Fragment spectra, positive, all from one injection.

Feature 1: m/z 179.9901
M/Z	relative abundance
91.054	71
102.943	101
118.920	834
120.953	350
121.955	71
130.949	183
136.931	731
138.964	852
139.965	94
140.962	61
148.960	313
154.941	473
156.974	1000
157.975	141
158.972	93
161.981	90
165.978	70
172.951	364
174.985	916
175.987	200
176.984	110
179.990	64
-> Reads as inorganic or metal-containing ion. Confidence 0.80. tR 16 s.

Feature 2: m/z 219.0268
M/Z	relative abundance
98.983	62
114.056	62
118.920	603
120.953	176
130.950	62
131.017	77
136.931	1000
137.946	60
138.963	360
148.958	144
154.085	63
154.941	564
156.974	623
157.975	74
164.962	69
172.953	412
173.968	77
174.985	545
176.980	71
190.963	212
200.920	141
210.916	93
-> Reads as inorganic or metal-containing ion. Confidence 0.80. tR 16 s.

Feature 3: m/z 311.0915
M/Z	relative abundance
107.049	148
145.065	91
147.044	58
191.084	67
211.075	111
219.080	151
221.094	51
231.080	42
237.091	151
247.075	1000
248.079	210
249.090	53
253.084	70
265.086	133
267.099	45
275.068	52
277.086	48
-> Likely formula C18H14O5 ([M+H]+, ion C18H15O5+). Confidence 0.88. tR 209 s.
Annotated peaks: 107.049 C7H7O+ | 145.065 C10H9O+ | 147.044 C9H7O2+ | 191.084 C15H11+ | 211.075 C14H11O2+ | 219.080 C16H11O+ (loss of C2H4O4) | 221.094 C16H13O+ (loss of C2H2O4) | 231.080 C17H11O+ (loss of CH4O4) | 237.091 C16H13O2+ (loss of C2H2O3) | 247.075 C17H11O2+ (loss of CH2O2 + H2O) | 249.090 C17H13O2+ (loss of CH2O3) | 253.084 C16H13O3+ (loss of C2H2O2) | 265.086 C17H13O3+ (loss of CH2O2) | 267.099 C17H15O3+ (loss of CO2) | 275.068 C18H11O3+ (loss of 2 H2O)

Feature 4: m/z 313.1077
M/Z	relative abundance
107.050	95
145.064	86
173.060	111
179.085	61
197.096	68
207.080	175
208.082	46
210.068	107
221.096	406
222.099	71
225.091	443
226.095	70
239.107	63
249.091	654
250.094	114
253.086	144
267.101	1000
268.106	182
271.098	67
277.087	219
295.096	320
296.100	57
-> Likely formula C18H16O5 ([M+H]+, ion C18H17O5+). Confidence 0.90. tR 220 s.
Annotated peaks: 107.050 C7H7O+ | 145.064 C10H9O+ | 173.060 C11H9O2+ | 179.085 C14H11+ | 197.096 C14H13O+ | 207.080 C15H11O+ | 221.096 C16H13O+ (loss of C2H4O4) | 225.091 C15H13O2+ (loss of C3H4O3) | 239.107 C16H15O2+ (loss of C2H2O3) | 249.091 C17H13O2+ (loss of CH2O2 + H2O) | 253.086 C16H13O3+ (loss of C2H4O2) | 267.101 C17H15O3+ (loss of CH2O2) | 271.098 C16H15O4+ (loss of C2H2O) | 277.087 C18H13O3+ (loss of 2 H2O) | 295.096 C18H15O4+ (loss of H2O)

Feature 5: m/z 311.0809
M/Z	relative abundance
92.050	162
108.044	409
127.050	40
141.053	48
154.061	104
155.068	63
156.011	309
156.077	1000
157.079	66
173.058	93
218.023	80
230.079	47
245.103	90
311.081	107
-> [M+H]+ of C12H14N4O4S, probably Sulfadimethoxine, COc1cc(NS(=O)(=O)c2ccc(N)cc2)nc(OC)n1. Confidence 0.79. tR 233 s.
Annotated peaks: 92.050 C6H6N+ from *c1ccc(N)cc1 | 108.044 C6H6NO+ | 127.050 C5H7N2O2+ | 154.061 C6H8N3O2+ from *Nc1cc(OC)nc(OC)n1 | 156.011 C6H6NO2S+ from *S(=O)(=O)c1ccc(N)cc1 | 156.077 C6H10N3O2+ from *Nc1cc(OC)nc(OC)n1 | 218.023 C6H8N3O4S+ from *S(=O)(=O)Nc1cc(OC)nc(OC)n1 | 245.103 C12H13N4O2+ (loss of H2O2S) | 311.081 C12H15N4O4S+ precursor
Candidates for C12H14N4O4S [M+H]+, with the chance of each: Sulfadimethoxine, COc1cc(NS(=O)(=O)c2ccc(N)cc2)nc(OC)n1 79% | sulphamoprine, COc1cc(OC)nc(NS(=O)(=O)c2ccc(N)cc2)n1 9% | Sulfadoxine, COc1ncnc(NS(=O)(=O)c2ccc(N)cc2)c1OC 5% | none of these 7%

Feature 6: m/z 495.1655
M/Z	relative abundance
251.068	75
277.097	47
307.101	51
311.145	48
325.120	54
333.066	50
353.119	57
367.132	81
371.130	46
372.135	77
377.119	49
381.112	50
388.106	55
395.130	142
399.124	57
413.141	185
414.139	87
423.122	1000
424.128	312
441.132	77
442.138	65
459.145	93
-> Tentative composition C27H27O9+. This ion alone may not settle the call. Confidence 0.75. tR 234 s.
Annotated peaks: 251.068 C16H11O3+ | 307.101 C12H19O9+ | 311.145 C23H19O+ | 325.120 C23H17O2+ | 353.119 C24H17O3+ | 367.132 C25H19O3+ | 377.119 C26H17O3+ | 381.112 C25H17O4+ | 395.130 C26H19O4+ | 399.124 C25H19O5+ (loss of C2H8O4) | 423.122 C27H19O5+ (loss of H8O4) | 441.132 C27H21O6+ (loss of 3 H2O) | 459.145 C27H23O7+ (loss of 2 H2O)

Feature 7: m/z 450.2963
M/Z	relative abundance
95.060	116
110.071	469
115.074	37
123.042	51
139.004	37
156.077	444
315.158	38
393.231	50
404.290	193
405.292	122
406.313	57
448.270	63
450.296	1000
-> Likely formula C24H39N3O5 ([M+H]+, ion C24H40N3O5+). Likely class: Carboxylic acids and derivatives. Confidence 0.77. tR 252 s.
Annotated peaks: 95.060 C5H7N2+ | 110.071 C5H8N3+ | 115.074 C6H11O2+ | 156.077 C6H10N3O2+ | 404.290 C23H38N3O3+ (loss of CH2O2) | 450.296 C24H40N3O5+ precursor

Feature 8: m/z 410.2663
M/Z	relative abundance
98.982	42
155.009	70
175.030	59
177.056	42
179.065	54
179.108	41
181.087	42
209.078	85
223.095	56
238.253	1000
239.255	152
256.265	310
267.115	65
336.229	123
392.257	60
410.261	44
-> Likely the lipid LPE O-14:1 (C19H40NO6P, [M+H]+). Confidence 0.89. tR 357 s.
Annotated peaks: 238.253 C16H32N+ | 336.229 C16H35NO4P+ (loss of C3H6O2) | 392.257 C19H39NO5P+ (loss of H2O) | 410.261 C19H41NO6P+ precursor

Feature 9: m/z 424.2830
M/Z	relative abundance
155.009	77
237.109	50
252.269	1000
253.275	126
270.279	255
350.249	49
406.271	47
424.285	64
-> Likely formula C20H42NO6P ([M+H]+, ion C20H43NO6P+). Confidence 0.88. tR 372 s.
Annotated peaks: 155.009 C3H8O5P+ | 252.269 C17H34N+ | 270.279 C17H36NO+ | 406.271 C20H41NO5P+ (loss of H2O) | 424.285 C20H43NO6P+ precursor

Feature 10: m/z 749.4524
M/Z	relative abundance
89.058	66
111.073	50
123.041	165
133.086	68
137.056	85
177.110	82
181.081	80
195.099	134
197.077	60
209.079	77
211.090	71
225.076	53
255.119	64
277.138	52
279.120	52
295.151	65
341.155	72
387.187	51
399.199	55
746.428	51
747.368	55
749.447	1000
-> Tentative composition C34H69O17+. A better scan would help confirm this. tR 412 s.

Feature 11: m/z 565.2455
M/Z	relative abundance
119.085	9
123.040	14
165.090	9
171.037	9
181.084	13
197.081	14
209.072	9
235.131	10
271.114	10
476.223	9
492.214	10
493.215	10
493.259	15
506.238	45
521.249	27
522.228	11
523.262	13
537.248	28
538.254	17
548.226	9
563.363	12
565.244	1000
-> Tentative composition C33H33N4O5+. A better scan would help confirm this. Confidence 0.75. tR 416 s.
Annotated peaks: 119.085 C9H11+ | 165.090 C10H13O2+ | 476.223 C32H30NO3+ (loss of CH3N3O2) | 492.214 C32H30NO4+ (loss of CH3N3O) | 493.215 C31H29N2O4+ (loss of C2H4N2O) | 493.259 C31H33N4O2+ (loss of C2O3) | 537.248 C32H33N4O4+ (loss of CO) | 565.244 C33H33N4O5+ precursor

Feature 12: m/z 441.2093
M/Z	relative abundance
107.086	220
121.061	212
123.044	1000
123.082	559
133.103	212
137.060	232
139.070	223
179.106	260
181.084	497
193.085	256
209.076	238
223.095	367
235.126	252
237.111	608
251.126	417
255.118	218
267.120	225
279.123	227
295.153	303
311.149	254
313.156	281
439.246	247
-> Likely formula C20H34O9 ([M+Na]+, ion C20H34NaO9+). A better scan would help confirm this. Confidence 0.81. tR 453 s.
Annotated peaks: 107.086 C8H11+ | 179.106 C11H15O2+ | 311.149 C16H23O6+

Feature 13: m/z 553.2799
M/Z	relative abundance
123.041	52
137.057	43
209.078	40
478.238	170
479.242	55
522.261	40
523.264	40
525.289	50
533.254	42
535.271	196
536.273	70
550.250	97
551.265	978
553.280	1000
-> Tentative composition C30H42NaO8+. A better scan would help confirm this. tR 460 s.

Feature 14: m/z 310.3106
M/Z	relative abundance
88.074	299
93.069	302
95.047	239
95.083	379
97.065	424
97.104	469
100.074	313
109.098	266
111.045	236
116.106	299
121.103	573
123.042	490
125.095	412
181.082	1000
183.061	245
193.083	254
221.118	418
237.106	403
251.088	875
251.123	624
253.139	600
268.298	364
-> Tentative composition C20H40NO+. A better scan would help confirm this. Some main peaks are unassigned, so the spectrum may be mixed. tR 541 s.

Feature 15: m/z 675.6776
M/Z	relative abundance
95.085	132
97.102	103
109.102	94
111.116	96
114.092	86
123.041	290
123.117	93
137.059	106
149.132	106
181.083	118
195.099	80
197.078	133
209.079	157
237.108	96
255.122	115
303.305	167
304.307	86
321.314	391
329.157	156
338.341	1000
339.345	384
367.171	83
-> Tentative composition C44H87N2O2+. A better scan would help confirm this. Confidence 0.79. tR 549 s.
Annotated peaks: 95.085 C7H11+ | 97.102 C7H13+ | 109.102 C8H13+ | 111.116 C8H15+ | 114.092 C6H12NO+ | 123.117 C9H15+ | 149.132 C11H17+ | 303.305 C22H39+ | 321.314 C22H41O+ | 338.341 C22H44NO+

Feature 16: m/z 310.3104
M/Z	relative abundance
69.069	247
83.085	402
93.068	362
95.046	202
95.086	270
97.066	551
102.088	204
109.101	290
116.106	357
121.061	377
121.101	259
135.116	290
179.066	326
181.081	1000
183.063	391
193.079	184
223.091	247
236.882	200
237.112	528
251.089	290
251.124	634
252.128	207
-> Tentative composition C20H40NO+. A better scan would help confirm this. Some main peaks are unassigned, so the spectrum may be mixed. tR 553 s.

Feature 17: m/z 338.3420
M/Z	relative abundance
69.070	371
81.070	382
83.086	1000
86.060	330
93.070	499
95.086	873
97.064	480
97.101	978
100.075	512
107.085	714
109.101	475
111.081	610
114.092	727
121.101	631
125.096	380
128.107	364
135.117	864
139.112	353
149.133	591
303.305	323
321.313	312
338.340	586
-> Likely formula C22H43NO ([M+H]+, ion C22H44NO+). Confidence 0.96. tR 576 s.
Annotated peaks: 69.070 C5H9+ | 81.070 C6H9+ | 83.086 C6H11+ | 86.060 C4H8NO+ | 93.070 C7H9+ | 95.086 C7H11+ | 97.064 C6H9O+ | 97.101 C7H13+ | 100.075 C5H10NO+ | 107.085 C8H11+ | 109.101 C8H13+ | 111.081 C7H11O+ | 114.092 C6H12NO+ | 121.101 C9H13+ | 125.096 C8H13O+ | 128.107 C7H14NO+ | 135.117 C10H15+ | 139.112 C9H15O+ | 149.133 C11H17+ | 303.305 C22H39+ (loss of H2O + NH3) | 321.313 C22H41O+ (loss of NH3) | 338.340 C22H44NO+ precursor

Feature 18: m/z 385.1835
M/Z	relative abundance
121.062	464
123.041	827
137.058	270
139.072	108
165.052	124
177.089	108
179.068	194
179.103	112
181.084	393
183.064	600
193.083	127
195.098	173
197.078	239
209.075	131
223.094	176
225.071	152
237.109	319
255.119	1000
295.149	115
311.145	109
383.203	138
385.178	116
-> Tentative composition C17H30NaO8+. Confidence 0.60. tR 599 s.
Annotated peaks: 139.072 C6H12NaO2+ | 179.103 C9H16NaO2+ | 311.145 C14H24NaO6+ (loss of C3H6O2) | 385.178 C17H30NaO8+ precursor

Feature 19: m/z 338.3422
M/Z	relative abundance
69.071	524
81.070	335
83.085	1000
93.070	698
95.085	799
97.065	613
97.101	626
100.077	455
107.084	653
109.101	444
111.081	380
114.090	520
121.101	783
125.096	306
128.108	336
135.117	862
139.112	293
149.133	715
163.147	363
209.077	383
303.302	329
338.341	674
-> Likely formula C22H43NO ([M+H]+, ion C22H44NO+). Likely class: Fatty Acyls. Confidence 0.94. tR 608 s.
Annotated peaks: 69.071 C5H9+ | 81.070 C6H9+ | 83.085 C6H11+ | 93.070 C7H9+ | 95.085 C7H11+ | 97.065 C6H9O+ | 97.101 C7H13+ | 100.077 C5H10NO+ | 107.084 C8H11+ | 109.101 C8H13+ | 111.081 C7H11O+ | 114.090 C6H12NO+ | 121.101 C9H13+ | 125.096 C8H13O+ | 128.108 C7H14NO+ | 135.117 C10H15+ | 139.112 C9H15O+ | 149.133 C11H17+ | 163.147 C12H19+ | 303.302 C22H39+ (loss of H2O + NH3) | 338.341 C22H44NO+ precursor

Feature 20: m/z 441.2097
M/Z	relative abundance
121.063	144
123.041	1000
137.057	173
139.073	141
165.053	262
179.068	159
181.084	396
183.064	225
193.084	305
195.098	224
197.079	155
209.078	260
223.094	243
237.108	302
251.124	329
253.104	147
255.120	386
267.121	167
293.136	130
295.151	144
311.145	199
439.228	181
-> Likely formula C20H34O9 ([M+Na]+, ion C20H34NaO9+). A better scan would help confirm this. Confidence 0.79. tR 608 s.
Annotated peaks: 139.073 C6H12NaO2+ | 251.124 C12H20NaO4+ | 253.104 C11H18NaO5+ | 293.136 C14H22NaO5+ | 311.145 C14H24NaO6+

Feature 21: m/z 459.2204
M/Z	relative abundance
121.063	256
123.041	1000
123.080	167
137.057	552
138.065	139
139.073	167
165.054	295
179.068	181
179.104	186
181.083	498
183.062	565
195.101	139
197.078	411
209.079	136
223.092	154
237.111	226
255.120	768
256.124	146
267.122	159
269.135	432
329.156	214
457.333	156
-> Tentative composition C20H36NaO10+. This ion alone may not settle the call. Confidence 0.81. tR 612 s.
Annotated peaks: 123.080 C8H11O+ | 139.073 C6H12NaO2+ | 179.104 C9H16NaO2+ | 269.135 C12H22NaO5+ | 329.156 C14H26NaO7+

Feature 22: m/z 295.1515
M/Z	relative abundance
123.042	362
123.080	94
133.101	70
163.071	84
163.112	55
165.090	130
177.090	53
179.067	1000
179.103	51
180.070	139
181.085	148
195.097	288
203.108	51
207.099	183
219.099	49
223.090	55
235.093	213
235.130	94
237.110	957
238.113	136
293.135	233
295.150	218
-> Tentative composition C14H24NaO5+. Confidence 0.80. tR 617 s.
Annotated peaks: 123.080 C8H11O+ | 133.101 C10H13+ | 163.112 C11H15O+ | 165.090 C10H13O2+ | 179.103 C9H16NaO2+ | 207.099 C10H16NaO3+ (loss of C4H8O2) | 219.099 C11H16NaO3+ (loss of C3H8O2) | 235.093 C11H16NaO4+ (loss of C3H8O)
Candidates for C14H24O5 [M+Na]+, with the chance of each: 1,2-bis[(4S)-2,2-dimethyl-1,3-dioxolan-4-yl]but-3-en-2-ol, C=CC(O)(CC1COC(C)(C)O1)C1COC(C)(C)O1 16% | none of these 84%

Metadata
Sample origin: Ceratotherium simum simum
Instrument: maXis
Study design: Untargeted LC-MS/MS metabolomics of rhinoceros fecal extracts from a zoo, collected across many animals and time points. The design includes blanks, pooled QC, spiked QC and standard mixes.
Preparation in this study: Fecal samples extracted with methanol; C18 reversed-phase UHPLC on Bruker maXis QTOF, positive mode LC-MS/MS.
Extract: methanol
Method: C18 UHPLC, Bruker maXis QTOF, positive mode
Material: feces
Project: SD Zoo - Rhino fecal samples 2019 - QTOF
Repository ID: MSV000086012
